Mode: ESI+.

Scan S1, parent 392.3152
strong (>30%): 357.2782 374.3049 147.1147 [C11H15+]
medium (5-30%): 358.2809 149.1298 [C11H17+] 135.1148 [C10H15+] 161.1301 [C12H17+] 215.1777 [C16H23+] 109.0991 [C8H13+] 247.1677 [C16H23O2+]
Interpretation: The ion is C24H42NO3+. Elutes at 4.2 min.

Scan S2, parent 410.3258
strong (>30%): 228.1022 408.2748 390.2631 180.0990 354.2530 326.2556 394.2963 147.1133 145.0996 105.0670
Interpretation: Ion formula probably C24H44NO4+. This scan alone may not settle the call. Elutes at 4.2 min.

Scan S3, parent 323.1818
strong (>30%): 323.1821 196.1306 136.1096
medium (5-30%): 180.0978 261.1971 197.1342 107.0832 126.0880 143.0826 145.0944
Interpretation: By mass alone: 145.0944 C6H13N2O2+. Formula: undetermined. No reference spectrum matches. Elutes at 4.2 min.

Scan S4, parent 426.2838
strong (>30%): 408.2733 [C23H38NO5+] 390.2638 136.1096 [C9H14N+] 409.2779 372.2537 353.2468
medium (5-30%): 426.2877 266.1718 [C15H24NO3+] 273.2203 [C19H29O+] 344.2562 [C22H34NO2+]
Interpretation: Likely formula C23H39NO6 ([M+H]+, ion C23H40NO6+). Elutes at 4.2 min.

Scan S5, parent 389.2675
strong (>30%): 357.2776 353.2458 [C24H33O2+] 133.0992 [C10H13+] 335.2341 [C24H31O+] 147.1145 [C11H15+] 161.1298 [C12H17+] 355.2601 159.1141 [C12H15+] 135.1147 [C10H15+] 149.1309 [C11H17+]
Interpretation: The ion is C24H37O4+. Likely class: Steroids and steroid derivatives. Elutes at 4.2 min.

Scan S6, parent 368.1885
strong (>30%): 132.0096 [C4H6NO2S+] 308.1668 [C17H26NO2S+] 322.1826 [C18H28NO2S+]
medium (5-30%): 368.1863 [C19H30NO4S+ (precursor)] 262.1605 [C16H24NS+] 86.0038 [C3H4NS+] 117.0687 [C9H9+] 352.2505 159.1139 [C12H15+] 133.0983 [C10H13+]
Interpretation: Likely formula C19H29NO4S ([M+H]+, ion C19H30NO4S+). Elutes at 4.3 min.

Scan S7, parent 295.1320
strong (>30%): 121.0627 [C8H9O+] 107.0471 [C7H7O+]
medium (5-30%): 147.0783 [C10H11O+] 149.0571 [C9H9O2+] 122.0660 173.0580 [C11H9O2+] 103.0514 108.0500 93.0680 [C7H9+] 145.0620 [C10H9O+]
Interpretation: Likely formula C19H18O3 ([M+H]+, ion C19H19O3+). Elutes at 4.3 min.

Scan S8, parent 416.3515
strong (>30%): 416.3519 [C27H46NO2+ (precursor)] 295.1427
medium (5-30%): 273.2198 [C19H29O+] 161.1306 [C12H17+] 398.3416 255.2098 [C19H27+] 166.0841 [C9H12NO2+] 130.0629 [C9H8N+] 399.3429
weak (<5%): 274.2229
Interpretation: The ion is C27H46NO2+. Elutes at 4.3 min.

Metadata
Sample origin: Homo sapiens
MS platform: maXis
Method: positive polarity, maXis Q-TOF
Material: homogenized human fecal material
Dataset: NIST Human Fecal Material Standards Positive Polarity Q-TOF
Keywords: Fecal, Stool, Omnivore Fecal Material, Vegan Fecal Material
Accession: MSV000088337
